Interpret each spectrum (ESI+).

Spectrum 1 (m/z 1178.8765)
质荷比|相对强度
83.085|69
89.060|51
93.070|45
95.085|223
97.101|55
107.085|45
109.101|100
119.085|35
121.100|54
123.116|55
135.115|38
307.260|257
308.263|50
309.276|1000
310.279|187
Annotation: Low-mass fragments fit 123.116 C9H15+, 121.100 C9H13+, 109.101 C8H13+, 97.101 C7H13+, 95.085 C7H11+, 89.060 C4H9O2+, 83.085 C6H11+. Eluted at 18.4 min.

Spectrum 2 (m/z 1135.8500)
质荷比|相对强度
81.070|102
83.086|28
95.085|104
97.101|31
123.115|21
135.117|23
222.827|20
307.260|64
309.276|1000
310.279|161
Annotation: Low-mass fragments fit 95.085 C7H11+, 81.070 C6H9+. Eluted at 18.5 min.

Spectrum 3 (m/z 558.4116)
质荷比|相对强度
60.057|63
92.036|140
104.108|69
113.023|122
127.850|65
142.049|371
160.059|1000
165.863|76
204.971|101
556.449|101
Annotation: Low-mass fragments fit 142.049 C6H8NO3+, 113.023 C5H5O3+. Eluted at 17.5 min.

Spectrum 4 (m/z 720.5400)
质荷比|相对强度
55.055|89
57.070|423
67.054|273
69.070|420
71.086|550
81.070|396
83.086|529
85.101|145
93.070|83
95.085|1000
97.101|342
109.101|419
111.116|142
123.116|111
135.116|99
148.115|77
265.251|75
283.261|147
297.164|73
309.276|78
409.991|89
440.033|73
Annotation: Low-mass fragments fit 135.116 C10H15+, 123.116 C9H15+, 111.116 C8H15+, 109.101 C8H13+, 97.101 C7H13+, 95.085 C7H11+, 93.070 C7H9+, 85.101 C6H13+, 83.086 C6H11+, 81.070 C6H9+, 71.086 C5H11+, 69.070 C5H9+, 67.054 C5H7+, 57.070 C4H9+, 55.055 C4H7+. Eluted at 18.2 min.

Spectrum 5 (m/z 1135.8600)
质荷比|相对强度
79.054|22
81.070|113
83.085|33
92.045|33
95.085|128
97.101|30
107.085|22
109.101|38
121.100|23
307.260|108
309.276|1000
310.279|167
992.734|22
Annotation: Low-mass fragments fit 95.085 C7H11+, 81.070 C6H9+. Eluted at 17.8 min.

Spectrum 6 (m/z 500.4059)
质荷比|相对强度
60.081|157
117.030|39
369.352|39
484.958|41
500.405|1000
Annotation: Best ion formula, uncertain: C32H54NO3+. Eluted at 16.7 min.
Assigned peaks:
  60.081 C3H10N+
  500.405 C32H54NO3+ precursor
Chance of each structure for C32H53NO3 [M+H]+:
  CC(C)CCCC(C)C1CCC2C3CC=C4CC(OC(=O)CCC(=O)CN)CCC4(C)C3CCC12C (7%)
  CNC(=O)CCC(=O)OC1CCC2(C)C(=CCC3C2CCC2(C)C(C(C)CCCC(C)C)CCC32)C1 (3%)
  something else (90%)

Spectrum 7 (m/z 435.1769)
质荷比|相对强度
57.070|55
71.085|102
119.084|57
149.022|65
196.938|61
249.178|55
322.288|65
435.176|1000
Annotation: Best ion formula, uncertain: C26H27O6+. Eluted at 16.0 min.
Assigned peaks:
  57.070 C4H9+
  71.085 C5H11+
  119.084 C9H11+
  149.022 C8H5O3+
  435.176 C26H27O6+ precursor

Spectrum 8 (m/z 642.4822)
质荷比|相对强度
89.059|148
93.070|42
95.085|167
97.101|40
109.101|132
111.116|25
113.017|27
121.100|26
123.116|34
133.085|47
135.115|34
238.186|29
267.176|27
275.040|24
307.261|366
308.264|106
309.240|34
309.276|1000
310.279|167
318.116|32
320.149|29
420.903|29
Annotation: Low-mass fragments fit 109.101 C8H13+, 95.085 C7H11+, 89.059 C4H9O2+. Eluted at 16.8 min.

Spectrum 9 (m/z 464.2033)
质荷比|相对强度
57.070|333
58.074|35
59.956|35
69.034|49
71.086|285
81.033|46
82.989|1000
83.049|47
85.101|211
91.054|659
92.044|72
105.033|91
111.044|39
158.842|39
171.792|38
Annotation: Low-mass fragments fit 91.054 C7H7+, 85.101 C6H13+, 71.086 C5H11+, 57.070 C4H9+. Commonly read as 91.054 (benzyl or tropylium), though other structures fit. Tentative formulas, best first: C22H35NNaO6S+, score 0.16. Eluted at 17.3 min.

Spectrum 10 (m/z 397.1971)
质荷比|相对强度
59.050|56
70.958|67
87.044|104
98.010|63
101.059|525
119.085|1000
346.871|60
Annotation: Best ion formula, uncertain: C24H29O5+. Eluted at 15.2 min.
Assigned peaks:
  59.050 C3H7O+
  87.044 C4H7O2+
  101.059 C5H9O2+
  119.085 C9H11+

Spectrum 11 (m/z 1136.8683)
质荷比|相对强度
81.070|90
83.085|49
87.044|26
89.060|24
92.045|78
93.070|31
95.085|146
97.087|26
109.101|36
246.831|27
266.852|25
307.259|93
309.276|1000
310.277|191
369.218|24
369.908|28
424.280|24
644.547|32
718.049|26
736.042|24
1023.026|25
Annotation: Low-mass fragments fit 95.085 C7H11+, 81.070 C6H9+. Eluted at 17.6 min.

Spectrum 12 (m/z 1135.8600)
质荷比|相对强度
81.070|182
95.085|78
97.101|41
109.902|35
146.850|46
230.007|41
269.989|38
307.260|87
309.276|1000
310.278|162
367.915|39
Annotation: Low-mass fragments fit 95.085 C7H11+, 81.070 C6H9+. Eluted at 17.0 min.

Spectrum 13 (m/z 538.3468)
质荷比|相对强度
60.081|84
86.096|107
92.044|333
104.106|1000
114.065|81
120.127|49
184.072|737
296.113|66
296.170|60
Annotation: Likely the lipid LPC 18:1;O (C26H52NO8P, [M+H]+). Eluted at 15.8 min.
Assigned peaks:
  60.081 C3H10N+
  86.096 C5H12N+
  104.106 C5H14NO+
  184.072 C5H15NO4P+

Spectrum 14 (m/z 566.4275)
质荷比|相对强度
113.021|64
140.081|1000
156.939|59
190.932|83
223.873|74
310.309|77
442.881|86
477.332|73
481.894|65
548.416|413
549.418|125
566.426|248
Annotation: Precursor loses H2O to 548.416. Tentative formulas, best first: C35H56N3O3+, score 0.56. Top candidate: [M+H]+ of C35H55N3O3. Under C35H56N3O3+: main product ions: 548.416 C35H54N3O2+, 310.309 C20H40NO+, 140.081 C6H10N3O+. Eluted at 17.9 min.

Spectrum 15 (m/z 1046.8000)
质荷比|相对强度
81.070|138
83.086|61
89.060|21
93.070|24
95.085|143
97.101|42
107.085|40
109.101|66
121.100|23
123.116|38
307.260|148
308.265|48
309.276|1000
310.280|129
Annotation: Low-mass fragments fit 109.101 C8H13+, 95.085 C7H11+, 83.086 C6H11+, 81.070 C6H9+. Eluted at 18.5 min.

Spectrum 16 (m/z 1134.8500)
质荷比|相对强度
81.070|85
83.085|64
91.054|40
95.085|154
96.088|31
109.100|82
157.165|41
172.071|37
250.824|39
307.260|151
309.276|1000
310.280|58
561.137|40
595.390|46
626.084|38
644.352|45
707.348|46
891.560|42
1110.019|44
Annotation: Low-mass fragments fit 109.100 C8H13+, 95.085 C7H11+, 83.085 C6H11+, 81.070 C6H9+. Eluted at 17.3 min.

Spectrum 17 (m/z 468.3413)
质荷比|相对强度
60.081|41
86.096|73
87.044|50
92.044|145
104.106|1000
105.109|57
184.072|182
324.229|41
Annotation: Likely the lipid LPC O-15:0 (C23H50NO6P, [M+H]+). Eluted at 16.2 min.
Assigned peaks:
  60.081 C3H10N+
  86.096 C5H12N+
  87.044 C4H7O2+
  104.106 C5H14NO+
  184.072 C5H15NO4P+
  324.229 C15H35NO4P+

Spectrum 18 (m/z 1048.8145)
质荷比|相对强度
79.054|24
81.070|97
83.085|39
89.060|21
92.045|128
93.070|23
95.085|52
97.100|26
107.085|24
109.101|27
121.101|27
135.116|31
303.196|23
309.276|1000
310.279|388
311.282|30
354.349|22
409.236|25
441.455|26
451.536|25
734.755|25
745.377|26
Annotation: Likely formula C58H110O14 ([M+NH4]+, ion C58H114NO14+). Eluted at 18.5 min.
Assigned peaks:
  81.070 C6H9+
  95.085 C7H11+
  309.276 C20H37O2+
Chance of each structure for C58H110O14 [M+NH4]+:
  CCCCCCCCC=CCCCCCCCC(=O)OCCOCCOCCOCCOCCOCCOCCOCCOCCOCCOCCOC(=O)CCCCCCCC=CCCCCCCCC (in silico) (20%)
  something else (80%)

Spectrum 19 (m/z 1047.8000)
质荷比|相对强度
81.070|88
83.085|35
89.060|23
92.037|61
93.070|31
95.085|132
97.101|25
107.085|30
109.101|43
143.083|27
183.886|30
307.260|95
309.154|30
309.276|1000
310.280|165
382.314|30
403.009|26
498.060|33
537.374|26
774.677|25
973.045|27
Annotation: Low-mass fragments fit 95.085 C7H11+, 81.070 C6H9+. Eluted at 17.6 min.

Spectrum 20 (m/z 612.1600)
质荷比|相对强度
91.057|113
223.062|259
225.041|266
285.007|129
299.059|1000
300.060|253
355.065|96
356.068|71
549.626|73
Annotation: Reads as siloxane background ion. Eluted at 17.9 min.

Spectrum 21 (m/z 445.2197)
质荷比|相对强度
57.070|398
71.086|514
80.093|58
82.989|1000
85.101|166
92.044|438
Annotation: [M+Na]+ of C20H38O7S; best candidate, uncertain: Docusate, CCCCC(CC)COC(=O)CC(C(=O)OCC(CC)CCCC)S(=O)(=O)O. Another ion of the same compound would help confirm this. Eluted at 16.5 min.
Assigned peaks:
  57.070 C4H9+
  71.086 C5H11+
  85.101 C6H13+

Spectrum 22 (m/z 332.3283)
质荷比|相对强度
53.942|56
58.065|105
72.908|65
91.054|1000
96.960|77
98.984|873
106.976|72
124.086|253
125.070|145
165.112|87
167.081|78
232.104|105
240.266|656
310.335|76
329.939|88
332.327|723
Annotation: Likely Benzyl-dimethyl-tetradecylammonium, CCCCCCCCCCCCCC[N+](C)(C)Cc1ccccc1 or a close isomer (C23H42N, [M]+). Likely class: Benzene and substituted derivatives. This scan alone may not settle the call. Eluted at 15.8 min.
Assigned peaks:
  58.065 C3H8N+
  91.054 C7H7+
  240.266 C16H34N+ (loss of C7H8)
  332.327 C23H42N+ precursor
Chance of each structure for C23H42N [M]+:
  Benzyl-dimethyl-tetradecylammonium, CCCCCCCCCCCCCC[N+](C)(C)Cc1ccccc1 (90%)
  something else (10%)

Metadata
Organism or sample type: Theonella swinhoei
Instrument: Q Exactive
Study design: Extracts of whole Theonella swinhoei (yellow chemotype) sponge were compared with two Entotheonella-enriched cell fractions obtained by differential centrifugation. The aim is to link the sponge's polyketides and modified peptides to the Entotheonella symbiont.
Material: whole sponge
Strain: yellow chemotype
Project: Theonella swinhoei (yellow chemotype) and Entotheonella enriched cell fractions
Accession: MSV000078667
